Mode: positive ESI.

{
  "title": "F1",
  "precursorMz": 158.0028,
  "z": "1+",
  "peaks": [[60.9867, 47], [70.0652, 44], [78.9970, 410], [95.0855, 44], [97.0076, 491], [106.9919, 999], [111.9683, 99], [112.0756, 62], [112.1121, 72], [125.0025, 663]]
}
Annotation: No confident formula. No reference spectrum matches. Retention 433 s.

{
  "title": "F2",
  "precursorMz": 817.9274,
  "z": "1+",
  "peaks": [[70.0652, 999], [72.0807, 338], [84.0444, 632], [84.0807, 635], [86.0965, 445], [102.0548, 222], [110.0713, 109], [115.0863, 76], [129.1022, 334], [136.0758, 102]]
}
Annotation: Small ions: 136.0758 C8H10NO+, 129.1022 C6H13N2O+, 115.0863 C5H11N2O+, 110.0713 C5H8N3+, 102.0548 C4H8NO2+, 86.0965 C5H12N+, 84.0807 C5H10N+, 84.0444 C4H6NO+, 72.0807 C4H10N+, 70.0652 C4H8N+. Possible markers: 86.0965 (leucine or isoleucine immonium), 84.0807 (lysine or pipecolate immonium), 84.0444 (glutamate or glutamine fragment). No confident formula. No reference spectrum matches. Retention 369 s.

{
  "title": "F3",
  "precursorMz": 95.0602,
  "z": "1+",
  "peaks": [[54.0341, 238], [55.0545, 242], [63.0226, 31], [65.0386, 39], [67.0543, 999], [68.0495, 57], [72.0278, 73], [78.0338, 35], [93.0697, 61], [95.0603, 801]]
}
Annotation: Likely formula C5H6N2 ([M+H]+, ion C5H7N2+). Retention 338 s.

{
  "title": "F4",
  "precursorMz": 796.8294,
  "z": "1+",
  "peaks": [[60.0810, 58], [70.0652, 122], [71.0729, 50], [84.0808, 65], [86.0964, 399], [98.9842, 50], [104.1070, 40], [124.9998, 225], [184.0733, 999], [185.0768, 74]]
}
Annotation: Small ions: 86.0964 C5H12N+, 84.0808 C5H10N+, 70.0652 C4H8N+, 60.0810 C3H10N+. No confident formula. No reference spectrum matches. Retention 354 s.

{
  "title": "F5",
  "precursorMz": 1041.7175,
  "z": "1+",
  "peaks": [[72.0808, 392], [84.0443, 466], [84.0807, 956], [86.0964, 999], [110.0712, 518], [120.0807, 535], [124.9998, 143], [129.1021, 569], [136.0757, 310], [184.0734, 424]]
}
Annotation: Small ions: 136.0757 C8H10NO+, 129.1021 C6H13N2O+, 120.0807 C8H10N+, 110.0712 C5H8N3+, 86.0964 C5H12N+, 84.0807 C5H10N+, 84.0443 C4H6NO+, 72.0808 C4H10N+. Possible markers: 136.0757 (tyrosine immonium), 120.0807 (phenylalanine immonium), 110.0712 (histidine immonium). No confident formula. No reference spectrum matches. Retention 349 s.

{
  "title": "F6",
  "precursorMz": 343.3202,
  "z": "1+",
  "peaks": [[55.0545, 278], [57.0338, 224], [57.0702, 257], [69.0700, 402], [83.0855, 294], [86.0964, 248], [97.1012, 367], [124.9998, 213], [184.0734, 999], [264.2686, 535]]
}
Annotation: Small ions: 97.1012 C7H13+, 86.0964 C5H12N+, 83.0855 C6H11+, 69.0700 C5H9+, 57.0702 C4H9+, 57.0338 C3H5O+, 55.0545 C4H7+. No confident formula. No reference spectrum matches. Retention 362 s.

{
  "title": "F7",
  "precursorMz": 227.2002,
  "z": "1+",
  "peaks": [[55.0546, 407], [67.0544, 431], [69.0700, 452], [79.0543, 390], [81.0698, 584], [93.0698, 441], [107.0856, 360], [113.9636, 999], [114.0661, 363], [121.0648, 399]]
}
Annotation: Likely formula C14H26O2 ([M+H]+, ion C14H27O2+). (p = 0.77). Retention 359 s.
Peak formulas, by exact mass: 107.0856: C8H11+; 93.0698: C7H9+; 81.0698: C6H9+; 79.0543: C6H7+; 69.0700: C5H9+; 67.0544: C5H7+; 55.0546: C4H7+

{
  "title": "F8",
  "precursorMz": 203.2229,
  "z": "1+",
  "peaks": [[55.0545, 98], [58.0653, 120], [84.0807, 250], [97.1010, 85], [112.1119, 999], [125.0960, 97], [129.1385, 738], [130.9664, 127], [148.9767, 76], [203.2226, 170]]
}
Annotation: Ion formula C10H27N4+; adduct and structure open. Retention 388 s.

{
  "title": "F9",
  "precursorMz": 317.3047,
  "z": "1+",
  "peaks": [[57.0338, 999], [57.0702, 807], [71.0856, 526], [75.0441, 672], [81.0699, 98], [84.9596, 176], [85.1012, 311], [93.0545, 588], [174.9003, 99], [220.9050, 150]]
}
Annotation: Probably MG O-16:0, C19H40O3, as [M+H]+. (p = 0.90). Retention 379 s.
Peak formulas, by exact mass: 93.0545: C3H9O3+; 85.1012: C6H13+; 81.0699: C6H9+; 75.0441: C3H7O2+; 71.0856: C5H11+; 57.0702: C4H9+; 57.0338: C3H5O+

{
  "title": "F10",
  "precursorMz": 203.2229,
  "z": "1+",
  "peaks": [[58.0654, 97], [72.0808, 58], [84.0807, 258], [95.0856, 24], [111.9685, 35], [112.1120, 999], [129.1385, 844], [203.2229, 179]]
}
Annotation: Ion formula C10H27N4+; adduct and structure open. Likely class: Organonitrogen compounds. (p = 1.00). Retention 355 s.
Peak formulas, by exact mass: 203.2229: C10H27N4+ (precursor); 129.1385: C7H17N2+ (loss of C3H10N2); 84.0807: C5H10N+; 72.0808: C4H10N+; 58.0654: C3H8N+

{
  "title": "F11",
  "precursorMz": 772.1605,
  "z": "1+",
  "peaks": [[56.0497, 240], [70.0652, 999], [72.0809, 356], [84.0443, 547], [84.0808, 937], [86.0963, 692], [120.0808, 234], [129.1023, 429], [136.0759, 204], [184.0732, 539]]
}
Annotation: Small ions: 136.0759 C8H10NO+, 129.1023 C6H13N2O+, 120.0808 C8H10N+, 86.0963 C5H12N+, 84.0808 C5H10N+, 84.0443 C4H6NO+, 72.0809 C4H10N+, 70.0652 C4H8N+, 56.0497 C3H6N+. Possible markers: 136.0759 (tyrosine immonium), 120.0808 (phenylalanine immonium), 84.0808 (lysine or pipecolate immonium). No confident formula. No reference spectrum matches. Retention 371 s.

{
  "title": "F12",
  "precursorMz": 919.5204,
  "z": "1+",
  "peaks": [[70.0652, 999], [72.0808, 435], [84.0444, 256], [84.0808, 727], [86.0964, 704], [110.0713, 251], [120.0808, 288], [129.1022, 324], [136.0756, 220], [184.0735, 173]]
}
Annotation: Small ions: 136.0756 C8H10NO+, 129.1022 C6H13N2O+, 120.0808 C8H10N+, 110.0713 C5H8N3+, 86.0964 C5H12N+, 84.0808 C5H10N+, 84.0444 C4H6NO+, 72.0808 C4H10N+, 70.0652 C4H8N+. Possible markers: 136.0756 (tyrosine immonium), 120.0808 (phenylalanine immonium), 110.0713 (histidine immonium). No confident formula. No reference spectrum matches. Retention 342 s.

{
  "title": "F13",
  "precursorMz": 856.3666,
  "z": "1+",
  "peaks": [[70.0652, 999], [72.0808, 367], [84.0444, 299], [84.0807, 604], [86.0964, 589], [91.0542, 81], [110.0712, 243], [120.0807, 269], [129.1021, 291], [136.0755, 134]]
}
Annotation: Small ions: 136.0755 C8H10NO+, 129.1021 C6H13N2O+, 120.0807 C8H10N+, 110.0712 C5H8N3+, 91.0542 C7H7+, 86.0964 C5H12N+, 84.0807 C5H10N+, 84.0444 C4H6NO+, 72.0808 C4H10N+, 70.0652 C4H8N+. Possible markers: 120.0807 (phenylalanine immonium), 110.0712 (histidine immonium), 84.0807 (lysine or pipecolate immonium). No confident formula. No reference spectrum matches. Retention 354 s.

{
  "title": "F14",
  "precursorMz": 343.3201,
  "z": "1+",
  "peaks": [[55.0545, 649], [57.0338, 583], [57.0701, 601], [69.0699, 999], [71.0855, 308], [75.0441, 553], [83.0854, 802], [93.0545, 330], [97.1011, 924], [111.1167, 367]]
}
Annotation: Probably MG O-18:1, C21H42O3, as [M+H]+. (p = 0.88). Retention 427 s.
Peak formulas, by exact mass: 111.1167: C8H15+; 97.1011: C7H13+; 93.0545: C3H9O3+; 83.0854: C6H11+; 75.0441: C3H7O2+; 71.0855: C5H11+; 69.0699: C5H9+; 57.0701: C4H9+; 57.0338: C3H5O+; 55.0545: C4H7+

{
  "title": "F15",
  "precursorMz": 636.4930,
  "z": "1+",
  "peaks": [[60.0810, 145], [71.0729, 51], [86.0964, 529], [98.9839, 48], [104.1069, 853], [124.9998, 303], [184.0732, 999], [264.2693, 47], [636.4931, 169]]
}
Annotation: A weak lead: LPC 26:0, C34H70NO7P, [M+H]+. (p = 0.58). Retention 341 s.
Peak formulas, by exact mass: 636.4931: C34H71NO7P+ (precursor); 264.2693: C18H34N+; 184.0732: C5H15NO4P+; 124.9998: C2H6O4P+; 104.1069: C5H14NO+; 98.9839: H4O4P+; 86.0964: C5H12N+; 60.0810: C3H10N+

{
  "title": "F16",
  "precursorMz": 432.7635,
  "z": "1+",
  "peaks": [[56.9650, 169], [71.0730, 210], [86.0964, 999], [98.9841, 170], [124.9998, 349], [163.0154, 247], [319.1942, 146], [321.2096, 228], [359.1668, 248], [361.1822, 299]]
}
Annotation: Small ions: 86.0964 C5H12N+. No confident formula. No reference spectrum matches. Retention 357 s.

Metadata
Sample origin: Mus musculus
Acquired on: Q Exactive
Preparation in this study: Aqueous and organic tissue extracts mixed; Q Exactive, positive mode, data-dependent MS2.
Method: Q Exactive, positive mode, ddMS2
Material: oesophagus tissue
Extract: aqueous and organic extracts mixed
Dataset: Mice GIMap Oesophagus Positive
